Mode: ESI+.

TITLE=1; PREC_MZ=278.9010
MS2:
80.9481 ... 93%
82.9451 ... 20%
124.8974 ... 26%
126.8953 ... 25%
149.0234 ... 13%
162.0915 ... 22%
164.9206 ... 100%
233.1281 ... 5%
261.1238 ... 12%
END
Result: Likely inorganic or metal-containing ion. Observed at 38 s.

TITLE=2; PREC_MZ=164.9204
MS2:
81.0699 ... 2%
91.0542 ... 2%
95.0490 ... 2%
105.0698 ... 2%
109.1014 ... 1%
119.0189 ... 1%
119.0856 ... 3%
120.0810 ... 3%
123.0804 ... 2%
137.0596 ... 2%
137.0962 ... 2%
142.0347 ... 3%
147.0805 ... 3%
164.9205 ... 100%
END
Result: No confident match or formula. Observed at 39 s.

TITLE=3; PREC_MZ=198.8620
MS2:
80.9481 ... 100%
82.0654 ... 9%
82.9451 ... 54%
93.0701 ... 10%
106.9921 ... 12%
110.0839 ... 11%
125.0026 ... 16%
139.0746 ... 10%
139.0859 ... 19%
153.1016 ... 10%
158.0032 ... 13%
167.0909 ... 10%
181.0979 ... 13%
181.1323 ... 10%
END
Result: Likely inorganic or metal-containing ion. This scan alone may not settle the call. Observed at 39 s.

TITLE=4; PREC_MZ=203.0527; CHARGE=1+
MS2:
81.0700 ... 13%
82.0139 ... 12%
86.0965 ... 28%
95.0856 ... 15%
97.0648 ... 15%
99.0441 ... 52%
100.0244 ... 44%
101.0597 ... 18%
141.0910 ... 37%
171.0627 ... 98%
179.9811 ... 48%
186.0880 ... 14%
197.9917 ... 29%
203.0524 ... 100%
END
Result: Low-mass fragments fit 101.0597 C5H9O2+. Observed at 40 s.

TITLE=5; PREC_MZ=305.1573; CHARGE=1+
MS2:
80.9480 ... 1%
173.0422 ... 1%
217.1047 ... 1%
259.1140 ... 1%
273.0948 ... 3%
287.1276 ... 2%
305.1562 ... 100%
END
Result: Tentative composition C12H26NaO7+. This ion alone may not settle the call. Observed at 43 s.

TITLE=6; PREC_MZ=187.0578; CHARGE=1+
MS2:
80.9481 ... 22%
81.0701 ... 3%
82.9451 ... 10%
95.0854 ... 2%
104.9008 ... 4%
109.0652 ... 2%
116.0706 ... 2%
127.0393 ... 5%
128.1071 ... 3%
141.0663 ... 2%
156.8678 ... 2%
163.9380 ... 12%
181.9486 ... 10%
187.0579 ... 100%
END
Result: Tentative composition C6H12NaO5+. This scan alone may not settle the call. Observed at 45 s.

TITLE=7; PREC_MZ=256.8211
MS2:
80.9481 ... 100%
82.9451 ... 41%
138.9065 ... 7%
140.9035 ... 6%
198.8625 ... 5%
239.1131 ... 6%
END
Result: Likely inorganic or metal-containing ion. Observed at 47 s.

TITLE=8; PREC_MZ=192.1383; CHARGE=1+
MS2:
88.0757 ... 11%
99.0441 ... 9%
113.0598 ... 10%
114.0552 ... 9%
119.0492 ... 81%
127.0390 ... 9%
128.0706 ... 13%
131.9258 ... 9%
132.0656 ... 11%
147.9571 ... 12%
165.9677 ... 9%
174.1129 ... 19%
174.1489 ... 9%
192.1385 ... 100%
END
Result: [M+H]+ of C12H17NO; best candidate, uncertain: DEET, CCN(CC)C(=O)c1cccc(C)c1. Observed at 53 s.

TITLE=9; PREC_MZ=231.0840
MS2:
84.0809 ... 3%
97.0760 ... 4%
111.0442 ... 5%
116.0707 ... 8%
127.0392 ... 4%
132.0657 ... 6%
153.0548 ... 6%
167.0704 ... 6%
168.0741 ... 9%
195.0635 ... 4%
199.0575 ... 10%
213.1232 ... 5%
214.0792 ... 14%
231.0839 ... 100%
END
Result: Mass differences fit CH4O to 199.0575, 2 H2O to 195.0635. Low-mass fragments fit 97.0760 C5H9N2+, 84.0809 C5H10N+. Observed at 54 s.

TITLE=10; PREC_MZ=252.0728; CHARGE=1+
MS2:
136.0618 ... 39% (C5H6N5+ protonated adenine)
148.0619 ... 5% (C6H6N5+)
162.0774 ... 59% (C7H8N5+ loss of C2H2O4)
188.0566 ... 22% (C8H6N5O+ loss of CH2O2 + H2O)
192.0515 ... 31% (C7H6N5O2+ (piece *C(Nc1ncnc2[nH]cnc12)C(=O)O))
206.0671 ... 19% (C8H8N5O2+ loss of CH2O2)
234.0618 ... 21% (C9H8N5O3+ loss of H2O)
234.1124 ... 6%
252.0725 ... 100% (C9H10N5O4+ precursor)
END
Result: [M+H]+ of C9H9N5O4, probably 2-(9H-purin-6-ylamino)butanedioic acid, O=C(O)CC(Nc1ncnc2[nH]cnc12)C(=O)O. Likely class: Carboxylic acids and derivatives. Observed at 55 s.
Possible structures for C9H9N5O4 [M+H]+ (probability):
- 2-(9H-purin-6-ylamino)butanedioic acid, O=C(O)CC(Nc1ncnc2[nH]cnc12)C(=O)O: 0.70
- none of these: 0.30

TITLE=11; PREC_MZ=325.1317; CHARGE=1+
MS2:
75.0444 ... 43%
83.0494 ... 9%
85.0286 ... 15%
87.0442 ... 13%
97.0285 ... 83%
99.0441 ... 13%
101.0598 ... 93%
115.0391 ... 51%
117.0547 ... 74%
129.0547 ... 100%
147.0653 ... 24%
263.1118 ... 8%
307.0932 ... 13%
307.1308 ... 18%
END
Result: Low-mass fragments fit 147.0653 C6H11O4+, 129.0547 C6H9O3+, 117.0547 C5H9O3+, 115.0391 C5H7O3+, 101.0598 C5H9O2+, 99.0441 C5H7O2+, 97.0285 C5H5O2+, 87.0442 C4H7O2+, 85.0286 C4H5O2+, 83.0494 C5H7O+, 75.0444 C3H7O2+. Formula candidates: C13H25O7S+ 0.31. Observed at 55 s.

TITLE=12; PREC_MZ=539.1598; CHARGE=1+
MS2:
152.0319 ... 10% (C5H7NNaO3+)
192.0632 ... 14% (C8H11NNaO3+)
219.0743 ... 5% (C9H12N2NaO3+)
236.0532 ... 5% (C9H11NNaO5+)
263.0641 ... 18% (C10H12N2NaO5+)
275.1002 ... 4% (C12H16N2NaO4+)
281.0745 ... 14% (C10H14N2NaO6+)
299.0858 ... 3% (C10H16N2NaO7+)
303.0953 ... 6% (C13H16N2NaO5+)
321.1057 ... 8% (C13H18N2NaO6+)
410.1172 ... 12% (C15H21N3NaO9+)
450.1484 ... 8% (C18H25N3NaO9+ loss of C2H3NO3)
494.1378 ... 5% (C19H25N3NaO11+ loss of CH3NO)
539.1591 ... 100% (C20H28N4NaO12+ precursor)
END
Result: Tentative composition C20H28N4NaO12+. Observed at 57 s.

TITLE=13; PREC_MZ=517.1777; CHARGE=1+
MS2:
84.0446 ... 59% (C4H6NO+)
102.0550 ... 36% (C4H8NO2+)
122.0600 ... 16% (C7H8NO+)
130.0499 ... 100% (C5H8NO3+)
147.0765 ... 36% (C5H11N2O3+)
150.0550 ... 25% (C8H8NO2+)
168.0656 ... 88% (C8H10NO3+)
195.0765 ... 22% (C9H11N2O3+)
196.0605 ... 44% (C9H10NO4+)
213.0871 ... 52% (C9H13N2O4+)
241.0820 ... 52% (C10H13N2O5+)
259.0927 ... 58% (C10H15N2O6+)
453.1617 ... 18% (C19H25N4O9+ loss of CH2O2 + H2O)
471.1726 ... 28% (C19H27N4O10+ loss of CH2O2)
END
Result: Tentative composition C20H29N4O12+. Likely class: Carboxylic acids and derivatives. Observed at 58 s.

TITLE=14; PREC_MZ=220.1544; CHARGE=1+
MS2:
83.0493 ... 7% (C5H7O+)
84.0445 ... 5% (C4H6NO+)
87.0441 ... 20% (C4H7O2+)
88.0757 ... 7% (C4H10NO+)
90.0550 ... 8% (C3H8NO2+)
110.0601 ... 8% (C6H8NO+)
111.0441 ... 6% (C6H7O2+)
113.0597 ... 15% (C6H9O2+)
126.0551 ... 8%
128.0707 ... 11%
142.0863 ... 10% (C7H12NO2+ loss of C3H10O2)
170.0812 ... 6%
202.1074 ... 17%
220.1543 ... 100% (C10H22NO4+ precursor)
END
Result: Likely formula C10H21NO4 ([M+H]+, ion C10H22NO4+). This scan alone may not settle the call. Observed at 61 s.

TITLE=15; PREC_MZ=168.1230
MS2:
89.0598 ... 100% (C4H9O2+ (piece *CCOCCO))
107.0703 ... 5% (C4H11O3+ (piece *OCCOCCO))
110.0965 ... 5%
126.0550 ... 4%
133.0859 ... 12% (C6H13O3+ loss of H2O + NH3)
144.9975 ... 5%
151.0965 ... 50% (C6H15O4+ loss of NH3)
END
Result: [M+NH4]+ of C6H14O4, probably Triethylene glycol, OCCOCCOCCO. Likely class: Organooxygen compounds. Observed at 63 s.
Possible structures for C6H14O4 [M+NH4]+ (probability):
- Triethylene glycol, OCCOCCOCCO: 0.81
- none of these: 0.19

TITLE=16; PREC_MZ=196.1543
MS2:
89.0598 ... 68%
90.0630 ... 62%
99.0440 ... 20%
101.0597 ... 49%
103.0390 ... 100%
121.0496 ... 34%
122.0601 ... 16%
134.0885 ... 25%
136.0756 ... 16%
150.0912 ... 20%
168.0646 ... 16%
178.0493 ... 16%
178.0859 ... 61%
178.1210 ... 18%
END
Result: Tentative composition C8H22NO4+. This scan alone may not settle the call. Observed at 63 s.

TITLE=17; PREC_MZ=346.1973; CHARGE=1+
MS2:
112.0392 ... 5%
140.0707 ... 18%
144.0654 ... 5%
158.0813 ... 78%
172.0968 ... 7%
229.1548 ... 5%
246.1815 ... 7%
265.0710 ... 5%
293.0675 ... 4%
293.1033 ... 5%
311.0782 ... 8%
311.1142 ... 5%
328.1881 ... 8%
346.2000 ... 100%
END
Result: Mass differences fit H2O to 328.1881. Formula candidates: C15H28N3O6+ 0.86. If right, neutral C15H27N3O6, [M+H]+. If C15H28N3O6+: assigned ions: 246.1815 C11H24N3O3+, 229.1548 C11H21N2O3+, 172.0968 C8H14NO3+, 158.0813 C7H12NO3+, 144.0654 C6H10NO3+, 140.0707 C7H10NO2+, 112.0392 C5H6NO2+. Observed at 63 s.

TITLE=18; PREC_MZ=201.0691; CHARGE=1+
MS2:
84.0809 ... 3% (C5H10N+)
95.0492 ... 2% (C6H7O+)
95.0855 ... 1% (C7H11+)
99.0441 ... 2% (C5H7O2+)
101.0598 ... 2% (C5H9O2+)
109.0649 ... 1% (C7H9O+ loss of CH4N2OS)
111.0442 ... 2% (C6H7O2+ loss of C2H6N2S)
137.0600 ... 2% (C8H9O2+ loss of H4N2S)
141.0546 ... 1%
142.0562 ... 5%
155.0807 ... 3% (C7H11N2O2+ loss of CH2S)
168.0352 ... 11% (C7H8N2OS+•)
186.0458 ... 15% (C7H10N2O2S+•)
201.0694 ... 100% (C8H13N2O2S+ precursor)
END
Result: Tentative composition C8H13N2O2S+. Observed at 66 s.

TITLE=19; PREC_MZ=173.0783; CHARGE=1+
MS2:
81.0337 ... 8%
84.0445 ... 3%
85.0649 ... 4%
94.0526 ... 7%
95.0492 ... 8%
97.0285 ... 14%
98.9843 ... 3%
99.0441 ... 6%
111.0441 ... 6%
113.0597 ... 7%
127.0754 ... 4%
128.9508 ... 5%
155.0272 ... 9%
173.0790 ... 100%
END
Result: Tentative composition C6H14NaO4+. This scan alone may not settle the call. Observed at 66 s.

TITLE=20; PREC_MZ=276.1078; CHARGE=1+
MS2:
96.0445 ... 5% (C5H6NO+)
98.0602 ... 7% (C5H8NO+)
111.0442 ... 6% (C6H7O2+)
113.0598 ... 4% (C6H9O2+)
126.0551 ... 14% (C6H8NO2+)
138.0551 ... 100% (C7H8NO2+)
144.0656 ... 18% (C6H10NO3+)
168.0656 ... 14% (C8H10NO3+)
177.0910 ... 6%
181.0860 ... 24% (C10H13O3+ loss of CH5NO4)
186.0762 ... 11% (C8H12NO4+ loss of C3H6O3)
195.1016 ... 7%
223.0967 ... 20%
241.1073 ... 20%
END
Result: [M+H-H2O]+ of C11H19NO8, probably N-Acetylmuramic Acid, CC(=O)NC1C(O)OC(CO)C(O)C1OC(C)C(=O)O. Observed at 74 s.
Possible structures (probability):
- N-Acetylmuramic Acid, CC(=O)NC1C(O)OC(CO)C(O)C1OC(C)C(=O)O as [M+H-H2O]+: 0.73
- CC(O)=NC1C2OCC(O2)C(O)C1OC(C)C(=O)O as [M+H]+: 0.13
- none of these: 0.14

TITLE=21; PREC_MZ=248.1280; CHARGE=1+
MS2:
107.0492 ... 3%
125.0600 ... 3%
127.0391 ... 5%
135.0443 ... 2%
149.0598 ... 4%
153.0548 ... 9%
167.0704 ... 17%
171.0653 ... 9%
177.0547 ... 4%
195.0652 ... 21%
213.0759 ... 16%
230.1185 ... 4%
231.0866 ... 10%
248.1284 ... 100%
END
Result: Tentative composition C14H18NO3+. Observed at 76 s.

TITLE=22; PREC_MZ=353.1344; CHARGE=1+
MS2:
289.0792 ... 7%
289.1166 ... 16% (C12H19NO7+•)
290.1013 ... 10%
291.1338 ... 9% (C15H19N2O4+ loss of CH2O3)
293.1130 ... 8% (C14H17N2O5+ loss of C2H4O2)
307.0914 ... 11%
307.1287 ... 15% (C15H19N2O5+ loss of CH2O2)
317.1130 ... 17% (C16H17N2O5+ loss of 2 H2O)
318.0987 ... 10%
335.0855 ... 20%
335.1244 ... 64% (C16H19N2O6+ loss of H2O)
335.1604 ... 10%
336.1122 ... 19%
353.1353 ... 100% (C16H21N2O7+ precursor)
END
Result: Tentative composition C16H21N2O7+. Observed at 78 s.

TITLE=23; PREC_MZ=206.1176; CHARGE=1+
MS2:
86.0601 ... 1% (C4H8NO+)
97.0648 ... 3% (C6H9O+)
107.0491 ... 3% (C7H7O+ loss of C5H9NO)
111.0442 ... 5% (C6H7O2+ loss of C6H9N)
125.0598 ... 10% (C7H9O2+ loss of C5H7N)
128.0706 ... 2% (C6H10NO2+ loss of C6H6)
135.0440 ... 2% (C8H7O2+ loss of C4H9N)
143.0705 ... 2%
153.0547 ... 8%
160.1116 ... 3% (C11H14N+ loss of CH2O2)
171.0652 ... 12%
188.1065 ... 3% (C12H14NO+ loss of H2O)
189.0769 ... 2%
206.1176 ... 100% (C12H16NO2+ precursor)
END
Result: The ion is C12H16NO2+. This scan alone may not settle the call. Observed at 79 s.

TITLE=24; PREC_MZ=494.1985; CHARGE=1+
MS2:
84.0445 ... 24% (C4H6NO+)
96.0444 ... 6% (C5H6NO+)
102.0551 ... 12% (C4H8NO2+)
116.0706 ... 14% (C5H10NO2+)
126.0550 ... 36% (C6H8NO2+)
130.0500 ... 16% (C5H8NO3+)
138.0551 ... 100% (C7H8NO2+)
144.0656 ... 30% (C6H10NO3+)
148.0605 ... 97% (C5H10NO4+)
168.0657 ... 22% (C8H10NO3+)
186.0761 ... 16% (C8H12NO4+)
291.1190 ... 12% (C11H19N2O7+)
301.1397 ... 22% (C13H21N2O6+)
329.1347 ... 15% (C14H21N2O7+)
END
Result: Tentatively CC(=O)NC1C(O)OC(CO)C(O)C1OC(C)C(=O)NC(C)C(=O)NC(CCC(=O)O)C(=O)O or a related isomer (C19H31N3O12, [M+H]+). Observed at 84 s.
Possible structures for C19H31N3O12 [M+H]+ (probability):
- CC(=O)NC1C(O)OC(CO)C(O)C1OC(C)C(=O)NC(C)C(=O)NC(CCC(=O)O)C(=O)O: 0.59
- none of these: 0.41

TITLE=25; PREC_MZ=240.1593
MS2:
75.0444 ... 4% (C3H7O2+)
76.0477 ... 2%
89.0598 ... 14%
99.0441 ... 3% (C5H7O2+)
103.0390 ... 27% (C4H7O3+)
115.0390 ... 12% (C5H7O3+)
116.0424 ... 14%
130.0580 ... 2%
133.0860 ... 8%
165.0762 ... 3%
195.1230 ... 24%
222.1101 ... 2%
222.1476 ... 2%
240.1594 ... 100% (C13H22NO3+ precursor)
END
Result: Tentative composition C13H22NO3+. Observed at 86 s.

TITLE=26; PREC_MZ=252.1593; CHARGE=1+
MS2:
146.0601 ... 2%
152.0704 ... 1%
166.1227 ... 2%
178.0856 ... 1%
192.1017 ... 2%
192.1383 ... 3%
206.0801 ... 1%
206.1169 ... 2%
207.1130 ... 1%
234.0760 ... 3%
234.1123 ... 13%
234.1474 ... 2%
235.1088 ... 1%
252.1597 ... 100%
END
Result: Tentative composition C14H22NO3+. Observed at 87 s.

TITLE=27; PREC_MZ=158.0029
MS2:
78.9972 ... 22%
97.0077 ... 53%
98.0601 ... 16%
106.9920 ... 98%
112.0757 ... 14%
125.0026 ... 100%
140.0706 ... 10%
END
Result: Not annotated. Observed at 93 s.

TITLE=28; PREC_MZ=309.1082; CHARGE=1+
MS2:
124.0757 ... 5% (C7H10NO+)
127.0507 ... 6% (C5H7N2O2+)
177.0667 ... 5% (C9H9N2O2+)
245.0925 ... 7% (C13H13N2O3+ loss of CH2O2 + H2O)
247.1091 ... 5%
263.1035 ... 9% (C13H15N2O4+ loss of CH2O2)
263.1430 ... 4%
273.0877 ... 30% (C14H13N2O4+ loss of 2 H2O)
273.1224 ... 5%
291.0987 ... 51% (C14H15N2O5+ loss of H2O)
291.1346 ... 24%
292.0832 ... 5%
292.1201 ... 4%
309.1095 ... 100% (C14H17N2O6+ precursor)
END
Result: Likely formula C14H16N2O6 ([M+H]+, ion C14H17N2O6+). Observed at 96 s.

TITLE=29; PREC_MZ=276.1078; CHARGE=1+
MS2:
96.0445 ... 5% (C5H6NO+)
98.0601 ... 5% (C5H8NO+)
126.0550 ... 14% (C6H8NO2+)
138.0550 ... 100% (C7H8NO2+)
144.0656 ... 18% (C6H10NO3+)
168.0656 ... 13% (C8H10NO3+)
177.0910 ... 5%
181.0860 ... 15% (C10H13O3+ loss of CH5NO4)
186.0762 ... 10% (C8H12NO4+ loss of C3H6O3)
195.1016 ... 6%
223.0966 ... 13%
241.1071 ... 13%
END
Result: [M+H-H2O]+ of C11H19NO8, probably N-Acetylmuramic Acid, CC(=O)NC1C(O)OC(CO)C(O)C1OC(C)C(=O)O. Likely class: Organooxygen compounds. Observed at 98 s.
Possible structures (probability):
- N-Acetylmuramic Acid, CC(=O)NC1C(O)OC(CO)C(O)C1OC(C)C(=O)O as [M+H-H2O]+: 0.74
- CC(O)=NC1C2OCC(O2)C(O)C1OC(C)C(=O)O as [M+H]+: 0.13
- none of these: 0.13

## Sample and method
Source given for the study: environmental samples
Instrument: Q Exactive
Study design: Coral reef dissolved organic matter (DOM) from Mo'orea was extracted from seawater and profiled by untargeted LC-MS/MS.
Method: Q Exactive LC-MS/MS, PPL extract
Setting: coral reef, Mo'orea
Material: seawater DOM (PPL extract)
Study: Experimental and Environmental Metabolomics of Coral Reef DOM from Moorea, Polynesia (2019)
